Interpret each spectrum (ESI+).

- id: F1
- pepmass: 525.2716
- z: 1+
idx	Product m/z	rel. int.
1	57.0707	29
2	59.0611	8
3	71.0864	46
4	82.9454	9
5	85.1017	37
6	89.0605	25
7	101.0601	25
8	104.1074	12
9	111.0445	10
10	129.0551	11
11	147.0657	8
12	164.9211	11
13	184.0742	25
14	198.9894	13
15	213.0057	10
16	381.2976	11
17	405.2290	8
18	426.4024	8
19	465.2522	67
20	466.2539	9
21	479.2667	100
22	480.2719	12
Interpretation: Precursor loses CH2O2 to 479.2667, C2H4O2 to 465.2522. Low-mass fragments fit 104.1074 C5H14NO+, 89.0605 C4H9O2+, 85.1017 C6H13+, 71.0864 C5H11+, 59.0611 C2H7N2+, 57.0707 C4H9+. Often a marker: 89.0605 (polyethylene glycol unit); isomers are possible. No confident formula. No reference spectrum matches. Observed at 401 s.

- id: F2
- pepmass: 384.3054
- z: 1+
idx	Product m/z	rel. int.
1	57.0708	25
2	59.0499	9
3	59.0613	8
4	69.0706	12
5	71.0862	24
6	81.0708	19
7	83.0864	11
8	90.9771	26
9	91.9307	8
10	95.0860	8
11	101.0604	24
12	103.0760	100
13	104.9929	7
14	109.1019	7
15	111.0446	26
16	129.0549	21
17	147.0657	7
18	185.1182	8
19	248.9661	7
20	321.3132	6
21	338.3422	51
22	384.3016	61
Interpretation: Low-mass fragments fit 109.1019 C8H13+, 95.0860 C7H11+, 83.0864 C6H11+, 81.0708 C6H9+, 71.0862 C5H11+, 69.0706 C5H9+, 59.0613 C2H7N2+, 59.0499 C3H7O+, 57.0708 C4H9+. No confident formula. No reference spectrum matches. Observed at 402 s.

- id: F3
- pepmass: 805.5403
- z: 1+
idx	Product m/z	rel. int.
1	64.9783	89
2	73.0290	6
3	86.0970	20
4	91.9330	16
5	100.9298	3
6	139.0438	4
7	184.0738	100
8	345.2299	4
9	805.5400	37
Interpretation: Low-mass fragments fit 86.0970 C5H12N+, 73.0290 C3H5O2+. No confident formula. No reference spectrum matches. Observed at 404 s.

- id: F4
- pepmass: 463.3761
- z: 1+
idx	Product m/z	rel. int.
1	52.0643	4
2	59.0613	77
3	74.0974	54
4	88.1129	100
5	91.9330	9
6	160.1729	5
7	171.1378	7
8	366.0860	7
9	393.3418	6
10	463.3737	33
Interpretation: Composition C27H52NaO4+; not identified further. This ion alone may not settle the call. Much of the strong signal is not assigned to this ion. Observed at 414 s.

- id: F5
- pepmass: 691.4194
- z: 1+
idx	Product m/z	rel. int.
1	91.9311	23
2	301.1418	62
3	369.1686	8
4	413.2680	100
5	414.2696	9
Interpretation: Ion C40H60NaO8+, likely [M+Na]+ of C40H60O8; structure open. A better scan would help confirm this. Observed at 423 s.
Structure candidates for C40H60O8 [M+Na]+, most likely first: CCC(C)C(=O)c1c(O)c(CC=C(C)C)c(O)c(C(CCCCC(C)C)c2c(O)c(CC=C(C)C)c(O)c(C(O)C(C)CC)c2O)c1O (in silico) 13%; something else 87%
Fragment ions: 301.1418 C16H22NaO4+

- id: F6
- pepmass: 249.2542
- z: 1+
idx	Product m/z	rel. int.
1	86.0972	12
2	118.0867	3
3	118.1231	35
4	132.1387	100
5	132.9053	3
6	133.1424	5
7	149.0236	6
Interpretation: Low-mass fragments fit 132.1387 C7H18NO+, 118.1231 C6H16NO+. No confident formula. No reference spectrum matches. Observed at 428 s.

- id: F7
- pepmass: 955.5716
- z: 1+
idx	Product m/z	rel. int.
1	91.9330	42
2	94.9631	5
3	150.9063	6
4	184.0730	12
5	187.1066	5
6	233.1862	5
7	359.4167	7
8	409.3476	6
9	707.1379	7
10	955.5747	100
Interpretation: Ion formula probably C56H84KO10+. This ion alone may not settle the call. Observed at 453 s.

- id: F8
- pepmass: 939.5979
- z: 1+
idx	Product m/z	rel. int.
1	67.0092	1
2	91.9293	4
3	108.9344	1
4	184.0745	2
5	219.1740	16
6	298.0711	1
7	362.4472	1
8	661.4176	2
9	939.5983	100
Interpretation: [M+Na]+ of C56H84O10; best candidate, uncertain: CC(C)(C)c1cc(CCC(=O)OCC(CO)(COC(=O)CCc2cc(C(C)(C)C)c(O)c(C(C)(C)C)c2)COC(=O)CCc2cc(C(C)(C)C)c(O)c(C(C)(C)C)c2)cc(C(C)(C)C)c1O. Observed at 462 s.
Structure candidates for C56H84O10 [M+Na]+, most likely first: CC(C)(C)c1cc(CCC(=O)OCC(CO)(COC(=O)CCc2cc(C(C)(C)C)c(O)c(C(C)(C)C)c2)COC(=O)CCc2cc(C(C)(C)C)c(O)c(C(C)(C)C)c2)cc(C(C)(C)C)c1O 57%; something else 43%
Fragment ions: 661.4176 C41H57O7+; 939.5983 C56H84NaO10+ (precursor)

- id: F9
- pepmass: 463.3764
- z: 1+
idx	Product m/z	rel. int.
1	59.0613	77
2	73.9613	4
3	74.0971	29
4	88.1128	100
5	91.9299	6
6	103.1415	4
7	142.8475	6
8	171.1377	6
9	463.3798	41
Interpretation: Composition C27H52NaO4+; not identified further. This ion alone may not settle the call. Much of the strong signal is not assigned to this ion. Observed at 463 s.

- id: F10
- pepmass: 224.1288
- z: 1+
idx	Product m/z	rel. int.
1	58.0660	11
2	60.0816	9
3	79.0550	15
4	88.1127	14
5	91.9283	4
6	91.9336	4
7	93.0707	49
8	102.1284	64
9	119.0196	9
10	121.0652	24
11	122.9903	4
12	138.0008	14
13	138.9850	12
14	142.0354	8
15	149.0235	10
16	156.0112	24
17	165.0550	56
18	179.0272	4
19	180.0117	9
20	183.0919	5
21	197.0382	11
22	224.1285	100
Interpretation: Composition C12H18NO3+; not identified further. Observed at 465 s.
Fragment ions: 58.0660 C3H8N+; 60.0816 C3H10N+; 79.0550 C6H7+; 88.1127 C5H14N+; 93.0707 C7H9+; 121.0652 C8H9O+; 165.0550 C9H9O3+ (loss of C3H9N); 224.1285 C12H18NO3+ (precursor)

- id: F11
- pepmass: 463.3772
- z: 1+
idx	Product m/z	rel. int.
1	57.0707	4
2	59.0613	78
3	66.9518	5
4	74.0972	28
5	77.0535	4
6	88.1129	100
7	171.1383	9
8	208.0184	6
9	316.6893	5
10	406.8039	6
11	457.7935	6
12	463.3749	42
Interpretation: Composition C27H52NaO4+; not identified further. This ion alone may not settle the call. Much of the strong signal is not assigned to this ion. Observed at 498 s.

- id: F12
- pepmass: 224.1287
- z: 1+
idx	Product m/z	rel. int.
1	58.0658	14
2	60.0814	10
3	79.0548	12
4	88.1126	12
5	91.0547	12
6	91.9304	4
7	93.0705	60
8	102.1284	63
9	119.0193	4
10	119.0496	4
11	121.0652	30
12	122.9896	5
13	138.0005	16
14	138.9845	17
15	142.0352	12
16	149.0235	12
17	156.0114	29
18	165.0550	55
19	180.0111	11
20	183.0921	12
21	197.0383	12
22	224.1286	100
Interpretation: Composition C12H18NO3+; not identified further. Observed at 499 s.
Fragment ions: 58.0658 C3H8N+; 60.0814 C3H10N+; 79.0548 C6H7+; 88.1126 C5H14N+; 91.0547 C7H7+; 93.0705 C7H9+; 119.0496 C8H7O+; 121.0652 C8H9O+; 165.0550 C9H9O3+ (loss of C3H9N); 224.1286 C12H18NO3+ (precursor)

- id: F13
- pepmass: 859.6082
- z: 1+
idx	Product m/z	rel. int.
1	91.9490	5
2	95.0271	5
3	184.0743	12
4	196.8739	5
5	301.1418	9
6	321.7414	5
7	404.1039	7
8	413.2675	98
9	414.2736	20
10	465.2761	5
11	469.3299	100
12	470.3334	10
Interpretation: Ion formula probably C52H84NaO8+. This ion alone may not settle the call. Observed at 527 s.
Fragment ions: 301.1418 C16H22NaO4+

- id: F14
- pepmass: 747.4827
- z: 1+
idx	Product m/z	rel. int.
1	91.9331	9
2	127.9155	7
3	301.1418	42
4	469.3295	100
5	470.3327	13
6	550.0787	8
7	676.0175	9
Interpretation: Ion C44H68NaO8+, likely [M+Na]+ of C44H68O8; structure open. Observed at 553 s.
Fragment ions: 301.1418 C16H22NaO4+; 469.3295 C28H46NaO4+

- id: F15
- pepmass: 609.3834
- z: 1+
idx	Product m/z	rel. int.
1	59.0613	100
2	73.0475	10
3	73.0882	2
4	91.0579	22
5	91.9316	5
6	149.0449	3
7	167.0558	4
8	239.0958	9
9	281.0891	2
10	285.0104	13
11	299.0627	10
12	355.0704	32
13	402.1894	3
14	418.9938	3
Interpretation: Ion formula probably C36H54N2O4P+. This ion alone may not settle the call. Observed at 555 s.
Fragment ions: 59.0613 C2H7N2+

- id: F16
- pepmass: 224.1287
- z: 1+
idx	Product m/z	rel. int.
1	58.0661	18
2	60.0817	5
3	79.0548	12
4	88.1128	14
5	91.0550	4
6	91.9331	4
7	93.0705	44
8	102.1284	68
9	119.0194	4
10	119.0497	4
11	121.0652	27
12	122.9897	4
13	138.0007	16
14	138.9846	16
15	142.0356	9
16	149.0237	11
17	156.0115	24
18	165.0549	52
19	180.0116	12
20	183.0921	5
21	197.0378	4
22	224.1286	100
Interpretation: Composition C12H18NO3+; not identified further. Observed at 560 s.
Fragment ions: 58.0661 C3H8N+; 60.0817 C3H10N+; 79.0548 C6H7+; 88.1128 C5H14N+; 91.0550 C7H7+; 93.0705 C7H9+; 119.0497 C8H7O+; 121.0652 C8H9O+; 165.0549 C9H9O3+ (loss of C3H9N); 224.1286 C12H18NO3+ (precursor)

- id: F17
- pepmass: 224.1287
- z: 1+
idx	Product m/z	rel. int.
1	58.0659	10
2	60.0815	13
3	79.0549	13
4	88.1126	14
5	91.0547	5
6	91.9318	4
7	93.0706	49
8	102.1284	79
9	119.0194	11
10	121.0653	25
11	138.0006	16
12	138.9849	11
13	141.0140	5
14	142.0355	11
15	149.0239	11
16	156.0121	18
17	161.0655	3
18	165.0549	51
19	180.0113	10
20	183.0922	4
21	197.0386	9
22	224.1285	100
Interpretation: Composition C12H18NO3+; not identified further. Observed at 590 s.

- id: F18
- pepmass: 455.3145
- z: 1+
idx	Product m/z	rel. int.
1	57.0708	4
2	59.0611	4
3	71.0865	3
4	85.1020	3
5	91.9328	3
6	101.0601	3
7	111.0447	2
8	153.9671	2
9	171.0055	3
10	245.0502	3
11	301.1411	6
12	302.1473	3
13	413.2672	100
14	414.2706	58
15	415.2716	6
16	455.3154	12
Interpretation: Ion formula probably C27H44NaO4+. Observed at 597 s.
Structure candidates for C27H44O4 [M+Na]+, most likely first: 1-O-hexadecyl 2-O-propan-2-yl benzene-1,2-dicarboxylate, CCCCCCCCCCCCCCCCOC(=O)c1ccccc1C(=O)OC(C)C 29%; something else 71%
Fragment ions: 301.1411 C16H22NaO4+; 413.2672 C24H38NaO4+ (loss of C3H6); 455.3154 C27H44NaO4+ (precursor)

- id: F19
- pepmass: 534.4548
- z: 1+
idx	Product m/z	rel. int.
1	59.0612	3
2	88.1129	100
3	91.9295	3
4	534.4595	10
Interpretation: Low-mass fragments fit 88.1129 C5H14N+. No confident formula. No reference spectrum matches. Observed at 614 s.

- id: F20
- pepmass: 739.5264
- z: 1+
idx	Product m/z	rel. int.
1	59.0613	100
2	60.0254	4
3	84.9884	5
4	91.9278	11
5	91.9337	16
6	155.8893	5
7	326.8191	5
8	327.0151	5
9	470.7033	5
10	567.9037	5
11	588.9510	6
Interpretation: Ion formula probably C44H71N2O7+. This ion alone may not settle the call. Observed at 628 s.
Fragment ions: 59.0613 C2H7N2+

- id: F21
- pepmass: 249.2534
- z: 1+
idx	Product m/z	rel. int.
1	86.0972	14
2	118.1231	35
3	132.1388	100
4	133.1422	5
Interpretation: Low-mass fragments fit 132.1388 C7H18NO+, 118.1231 C6H16NO+. No confident formula. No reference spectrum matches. Observed at 630 s.

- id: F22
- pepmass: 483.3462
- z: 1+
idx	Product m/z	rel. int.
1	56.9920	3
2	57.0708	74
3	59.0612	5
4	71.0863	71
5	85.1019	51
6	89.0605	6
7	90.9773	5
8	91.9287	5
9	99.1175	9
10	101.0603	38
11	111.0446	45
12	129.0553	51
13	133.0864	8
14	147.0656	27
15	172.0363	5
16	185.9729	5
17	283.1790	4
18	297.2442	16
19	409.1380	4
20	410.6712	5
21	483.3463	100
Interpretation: Tentatively 2-O-(8-methylnonyl) 1-O-undecyl benzene-1,2-dicarboxylate, CCCCCCCCCCCOC(=O)c1ccccc1C(=O)OCCCCCCCC(C)C or a related isomer (C29H48O4, [M+Na]+). This ion alone may not settle the call. Observed at 640 s.
Fragment ions: 57.0708 C4H9+; 71.0863 C5H11+; 85.1019 C6H13+; 99.1175 C7H15+; 101.0603 C5H9O2+; 111.0446 C6H7O2+; 129.0553 C6H9O3+; 147.0656 C6H11O4+; 297.2442 C18H33O3+; 483.3463 C29H48NaO4+ (precursor)

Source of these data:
Species: Homo sapiens
Mass spectrometer: Q-Exactive
Preparation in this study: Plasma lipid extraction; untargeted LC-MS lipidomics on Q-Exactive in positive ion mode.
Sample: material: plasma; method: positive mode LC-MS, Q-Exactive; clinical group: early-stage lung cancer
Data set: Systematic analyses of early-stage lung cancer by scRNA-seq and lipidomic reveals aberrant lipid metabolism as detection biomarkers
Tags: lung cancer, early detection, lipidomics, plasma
